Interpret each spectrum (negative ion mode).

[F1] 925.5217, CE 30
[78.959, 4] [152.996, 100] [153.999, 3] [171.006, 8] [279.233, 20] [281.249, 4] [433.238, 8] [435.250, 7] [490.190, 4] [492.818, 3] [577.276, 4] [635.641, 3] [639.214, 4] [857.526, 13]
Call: C45H83O15P2-; most likely C45H84O15P2 as [M-H]-. No structure assigned. (p = 0.89). Retention 9.3 min.
Fragment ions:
- 435.250 C21H40O7P-
- 279.233 C18H31O2-
- 171.006 C3H8O6P-
- 152.996 C3H6O5P-
- 78.959 O3P-
Chance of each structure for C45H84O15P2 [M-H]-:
- 0.30 CCCCCC=CCC=CCCCCCCCC(=O)OCC(O)COP(=O)(O)OCC(O)COP(=O)(O)OCC(O)COC(=O)CCCCCCCCCC=CCCCCCC
- 0.05 CCCCCC=CCC=CCCCCCCCCCC(=O)OCC(O)COP(=O)(O)OCC(O)COP(=O)(O)OCC(O)COC(=O)CCCCCCCC=CCCCCCC
- 0.65 not listed

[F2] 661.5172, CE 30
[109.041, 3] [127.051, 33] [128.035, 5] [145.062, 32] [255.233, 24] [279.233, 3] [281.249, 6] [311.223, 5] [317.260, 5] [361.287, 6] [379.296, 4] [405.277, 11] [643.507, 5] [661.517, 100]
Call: Tentative composition C39H69N2O6-. (p = 0.74). Retention 9.6 min.
Fragment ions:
- 661.517 C39H69N2O6- (precursor)
- 643.507 C39H67N2O5-
- 405.277 C23H37N2O4-
- 379.296 C22H39N2O3-
- 361.287 C22H37N2O2-
- 317.260 C20H33N2O-
- 311.223 C18H31O4-
- 281.249 C18H33O2-
- 279.233 C18H31O2-
- 255.233 C16H31O2-
- 145.062 C5H9N2O3-
- 128.035 C5H6NO3-
- 127.051 C5H7N2O2-
- 109.041 C5H5N2O-

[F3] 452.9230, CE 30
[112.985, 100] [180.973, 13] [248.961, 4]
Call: Probably not a sample metabolite as such: salt cluster ion, C7H7O14Na6-. (p = 0.96). Retention 9.4 min.

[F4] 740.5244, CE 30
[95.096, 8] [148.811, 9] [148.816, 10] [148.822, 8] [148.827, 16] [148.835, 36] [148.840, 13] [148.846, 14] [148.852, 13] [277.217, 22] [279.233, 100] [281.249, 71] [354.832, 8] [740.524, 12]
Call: C41H75NO8P-; most likely C41H76NO8P as [M-H]-. No structure assigned. This scan alone may not settle the call. (p = 0.93). Retention 9.6 min.
Fragment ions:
- 740.524 C41H75NO8P- (precursor)
- 281.249 C18H33O2-
- 279.233 C18H31O2-
- 277.217 C18H29O2-

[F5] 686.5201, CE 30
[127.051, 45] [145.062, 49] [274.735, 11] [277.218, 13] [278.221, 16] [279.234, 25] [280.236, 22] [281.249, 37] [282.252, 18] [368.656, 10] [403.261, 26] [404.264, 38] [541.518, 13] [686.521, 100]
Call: C41H69N2O6-; most likely C41H70N2O6 as [M-H]-. No structure assigned. The selected precursor is its M+1 isotope peak. (p = 0.76). Retention 9.6 min.

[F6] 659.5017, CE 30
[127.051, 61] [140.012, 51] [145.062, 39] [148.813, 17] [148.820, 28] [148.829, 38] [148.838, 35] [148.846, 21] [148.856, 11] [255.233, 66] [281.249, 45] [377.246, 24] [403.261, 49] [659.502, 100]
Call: Tentative composition C39H67N2O6-. (p = 0.75). Retention 9.6 min.
Fragment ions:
- 659.502 C39H67N2O6- (precursor)
- 403.261 C23H35N2O4-
- 377.246 C21H33N2O4-
- 281.249 C18H33O2-
- 255.233 C16H31O2-
- 145.062 C5H9N2O3-
- 140.012 C6H4O4-•
- 127.051 C5H7N2O2-

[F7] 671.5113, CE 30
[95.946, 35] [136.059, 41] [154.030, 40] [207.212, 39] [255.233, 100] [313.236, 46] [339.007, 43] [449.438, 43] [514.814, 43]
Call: C38H71O9-; most likely C37H70O7 as [M+HCOO]-. No structure assigned. (p = 0.74). Retention 9.3 min.
Fragment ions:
- 449.438 C30H57O2-
- 313.236 C18H33O4-
- 255.233 C16H31O2-
- 207.212 C15H27-

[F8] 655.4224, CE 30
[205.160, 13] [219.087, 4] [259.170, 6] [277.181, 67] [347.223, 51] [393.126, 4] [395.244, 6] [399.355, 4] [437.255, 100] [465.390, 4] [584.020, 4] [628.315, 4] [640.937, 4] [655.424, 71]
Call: Tentatively CC(C)(C)c1cc(CCC(=O)OCC(CO)(CO)COC(=O)CCc2cc(C(C)(C)C)c(O)c(C(C)(C)C)c2)cc(C(C)(C)C)c1O or a related isomer (C39H60O8, [M-H]-). (p = 0.53). Retention 9.6 min.
Fragment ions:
- 655.424 C39H59O8- (precursor)
- 437.255 C24H37O7-
- 395.244 C22H35O6-
- 347.223 C21H31O4-
- 277.181 C17H25O3-
- 259.170 C17H23O2-
- 219.087 C9H15O6-
- 205.160 C14H21O-
Chance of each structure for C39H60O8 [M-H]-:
- 0.38 CC(C)(C)c1cc(CCC(=O)OCC(CO)(CO)COC(=O)CCc2cc(C(C)(C)C)c(O)c(C(C)(C)C)c2)cc(C(C)(C)C)c1O
- 0.62 not listed

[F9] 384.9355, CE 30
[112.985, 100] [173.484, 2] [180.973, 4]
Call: Probably not a sample metabolite as such: salt cluster ion, C6O6F9Na2-. (p = 0.96). Retention 9.5 min.

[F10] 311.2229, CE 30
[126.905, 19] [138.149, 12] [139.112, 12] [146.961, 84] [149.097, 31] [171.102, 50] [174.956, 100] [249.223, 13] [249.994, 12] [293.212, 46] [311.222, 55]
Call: Tentative composition C18H31O4-. Retention 9.4 min.

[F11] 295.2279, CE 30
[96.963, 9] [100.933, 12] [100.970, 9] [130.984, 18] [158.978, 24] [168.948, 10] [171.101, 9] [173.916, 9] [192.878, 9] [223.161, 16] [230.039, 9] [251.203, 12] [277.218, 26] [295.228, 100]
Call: Ion formula C18H31O3-; adduct and structure open. Possibly formed in the source. Retention 9.3 min.

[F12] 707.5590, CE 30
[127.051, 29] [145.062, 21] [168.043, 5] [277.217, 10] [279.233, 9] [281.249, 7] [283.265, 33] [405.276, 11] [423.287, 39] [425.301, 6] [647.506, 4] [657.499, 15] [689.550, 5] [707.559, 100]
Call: Tentative composition C41H75N2O7-. (p = 0.73). Retention 9.5 min.
Fragment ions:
- 707.559 C41H75N2O7- (precursor)
- 689.550 C41H73N2O6-
- 657.499 C40H67NO6-•
- 425.301 C23H41N2O5-
- 423.287 C23H39N2O5-
- 405.276 C23H37N2O4-
- 283.265 C18H35O2-
- 281.249 C18H33O2-
- 279.233 C18H31O2-
- 277.217 C18H29O2-
- 168.043 C8H8O4-•
- 145.062 C5H9N2O3-
- 127.051 C5H7N2O2-

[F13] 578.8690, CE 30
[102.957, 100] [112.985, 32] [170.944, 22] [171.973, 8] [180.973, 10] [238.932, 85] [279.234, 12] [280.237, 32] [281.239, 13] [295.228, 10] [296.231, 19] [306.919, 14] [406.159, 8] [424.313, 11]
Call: Probably not a sample metabolite as such: salt cluster ion, C8H8O16ClNa8-. (p = 0.88). Retention 9.5 min.

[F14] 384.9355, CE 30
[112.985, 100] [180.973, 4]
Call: Probably not a sample metabolite as such: salt cluster ion, C6O6F9Na2-. (p = 0.96). Retention 9.4 min.

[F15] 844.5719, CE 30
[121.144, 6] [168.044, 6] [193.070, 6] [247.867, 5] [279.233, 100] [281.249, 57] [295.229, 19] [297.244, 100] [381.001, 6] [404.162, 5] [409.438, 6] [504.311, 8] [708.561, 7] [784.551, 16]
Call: Likely the lipid PC 36:3;O (C44H82NO9P, [M+HCOO]-). (p = 0.86). Retention 9.4 min.
Fragment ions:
- 784.551 C43H79NO9P-
- 504.311 C25H47NO7P-
- 404.162 C21H27NO5P-
- 297.244 C18H33O3-
- 295.229 C18H31O3-
- 281.249 C18H33O2-
- 279.233 C18H31O2-
- 168.044 C4H11NO4P-

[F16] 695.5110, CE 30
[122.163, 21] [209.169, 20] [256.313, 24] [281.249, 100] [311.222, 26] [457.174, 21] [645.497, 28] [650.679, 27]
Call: Ranked ion formulas (unconfirmed): C40H71O9- (score 0.40, explains 46%). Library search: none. Retention 9.5 min.

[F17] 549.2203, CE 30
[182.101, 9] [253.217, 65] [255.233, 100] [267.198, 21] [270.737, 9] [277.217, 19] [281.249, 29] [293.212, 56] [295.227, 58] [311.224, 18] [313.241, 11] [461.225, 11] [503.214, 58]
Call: Precursor loses CH2O2 to 503.214. Ranked ion formulas (unconfirmed): C24H37O14- (score 0.86, explains 92%). If C24H37O14-: peaks explained: 503.214 C23H35O12-, 313.241 C18H33O4-, 311.224 C18H31O4-, 295.227 C18H31O3-, 293.212 C18H29O3-, 281.249 C18H33O2-, 277.217 C18H29O2-, 267.198 C16H27O3-, 255.233 C16H31O2-, 253.217 C16H29O2-. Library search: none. The spectrum may be mixed. Retention 9.6 min.

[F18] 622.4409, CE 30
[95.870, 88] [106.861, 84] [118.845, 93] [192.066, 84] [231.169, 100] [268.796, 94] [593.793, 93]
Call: Tentative composition C36H61O8-. The selected precursor is its M+1 isotope peak. Retention 9.3 min.

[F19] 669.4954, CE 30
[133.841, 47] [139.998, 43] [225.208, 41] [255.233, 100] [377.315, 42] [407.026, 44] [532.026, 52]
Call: Tentative composition C38H69O9-. This scan alone may not settle the call. Much of the strong signal is not assigned to this ion. Retention 9.5 min.

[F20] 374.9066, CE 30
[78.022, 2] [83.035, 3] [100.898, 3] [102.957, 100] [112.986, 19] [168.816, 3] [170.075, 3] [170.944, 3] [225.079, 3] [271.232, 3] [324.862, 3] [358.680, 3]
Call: Probably not a sample metabolite as such: salt cluster ion, C5H5O10ClNa5-. (p = 0.97). Retention 9.3 min.

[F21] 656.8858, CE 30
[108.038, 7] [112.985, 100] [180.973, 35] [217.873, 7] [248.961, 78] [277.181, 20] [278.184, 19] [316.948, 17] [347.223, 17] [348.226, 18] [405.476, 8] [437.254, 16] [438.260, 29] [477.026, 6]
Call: Probably not a sample metabolite as such: salt cluster ion, C10H10O20Na9-. (p = 0.64). Retention 9.6 min.

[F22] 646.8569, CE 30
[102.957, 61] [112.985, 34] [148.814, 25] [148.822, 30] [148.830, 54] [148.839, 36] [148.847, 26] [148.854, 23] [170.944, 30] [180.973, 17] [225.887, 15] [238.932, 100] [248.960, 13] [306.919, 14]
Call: Likely inorganic or metal-containing ion. (p = 0.80). Retention 9.4 min.

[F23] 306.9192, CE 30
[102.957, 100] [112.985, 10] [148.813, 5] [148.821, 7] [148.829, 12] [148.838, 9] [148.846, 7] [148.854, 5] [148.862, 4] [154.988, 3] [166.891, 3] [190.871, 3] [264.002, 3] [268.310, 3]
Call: Likely inorganic or metal-containing ion. (p = 0.80). Retention 9.3 min.

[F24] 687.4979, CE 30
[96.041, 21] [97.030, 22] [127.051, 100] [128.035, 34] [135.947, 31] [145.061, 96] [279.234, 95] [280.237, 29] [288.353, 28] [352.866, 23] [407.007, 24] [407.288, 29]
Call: Formula: undetermined. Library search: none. Retention 9.4 min.

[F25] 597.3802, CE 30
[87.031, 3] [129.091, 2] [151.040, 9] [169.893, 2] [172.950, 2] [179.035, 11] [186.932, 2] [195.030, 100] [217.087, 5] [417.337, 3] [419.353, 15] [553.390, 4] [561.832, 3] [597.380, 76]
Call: Ranked ion formulas (unconfirmed): C36H53O7- (score 0.75, explains 71%). If C36H53O7-: assigned ions: 419.353 C27H47O3-, 217.087 C13H13O3-, 195.030 C9H7O5-, 179.035 C9H7O4-, 151.040 C8H7O3-. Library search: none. Retention 9.5 min.

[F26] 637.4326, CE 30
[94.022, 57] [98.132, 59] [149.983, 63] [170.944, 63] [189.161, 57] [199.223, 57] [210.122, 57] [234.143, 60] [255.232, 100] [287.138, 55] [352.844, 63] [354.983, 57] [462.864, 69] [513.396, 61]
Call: Tentative composition C36H61O9-. This scan alone may not settle the call. Much of the strong signal is not assigned to this ion. Retention 9.3 min.

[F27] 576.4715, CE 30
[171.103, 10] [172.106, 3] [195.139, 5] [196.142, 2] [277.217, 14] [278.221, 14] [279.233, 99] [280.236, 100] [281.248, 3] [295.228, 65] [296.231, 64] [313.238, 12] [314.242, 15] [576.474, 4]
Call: Ion formula C36H63O5-; adduct and structure open. The selected precursor is its M+1 isotope peak. Retention 9.5 min.

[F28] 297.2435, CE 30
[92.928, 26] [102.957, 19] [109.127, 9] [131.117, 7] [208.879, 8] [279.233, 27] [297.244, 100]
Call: Likely inorganic or metal-containing ion. Possibly formed in the source. (p = 0.80). Retention 9.3 min.

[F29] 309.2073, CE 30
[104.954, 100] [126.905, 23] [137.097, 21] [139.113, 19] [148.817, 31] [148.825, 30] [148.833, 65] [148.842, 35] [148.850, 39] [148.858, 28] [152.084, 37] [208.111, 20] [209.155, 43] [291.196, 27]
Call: Ion formula C18H29O4-; adduct and structure open. Possibly formed in the source. Much of the strong signal is not assigned to this ion. Retention 9.3 min.

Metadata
Organism or sample type: Helicoverpa armigera
Mass spectrometer: Thermo Fusion Tribrid Orbitrap
Study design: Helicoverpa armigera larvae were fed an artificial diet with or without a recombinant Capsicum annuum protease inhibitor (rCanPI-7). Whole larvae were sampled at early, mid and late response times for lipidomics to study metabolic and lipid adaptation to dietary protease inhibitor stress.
Preparation in this study: Lipids extracted from whole larvae with MTBE/methanol/water (Matyash); reversed-phase UPLC, Orbitrap Fusion Tribrid, ESI positive and negative modes, MS1 120,000 resolution, data-dependent MS/MS.
Treatment: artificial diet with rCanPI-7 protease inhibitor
Time: late response (48 h)
Material: whole larvae
Medium: artificial diet
Method: negative mode
Title: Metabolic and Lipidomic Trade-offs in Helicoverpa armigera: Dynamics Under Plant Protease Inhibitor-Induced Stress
